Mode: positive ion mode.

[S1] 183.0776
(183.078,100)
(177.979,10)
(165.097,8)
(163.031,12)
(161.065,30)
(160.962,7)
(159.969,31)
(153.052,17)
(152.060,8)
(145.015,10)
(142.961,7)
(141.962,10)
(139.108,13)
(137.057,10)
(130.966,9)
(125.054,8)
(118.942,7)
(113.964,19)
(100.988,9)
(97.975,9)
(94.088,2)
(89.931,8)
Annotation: Best ion formula, uncertain: C6H16O4P+. This spectrum alone may not be enough to confirm it. Some main peaks are unassigned, so the spectrum may be mixed. Retention time: 142 s.

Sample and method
Organism or sample type: Homo sapiens
Mass spectrometer: maXis
Method: C18 positive ESI, maXis Q-TOF
Treatment: common beauty products applied
Time: week 6
Clinical group: healthy
Material: skin swab, Armpit
Study: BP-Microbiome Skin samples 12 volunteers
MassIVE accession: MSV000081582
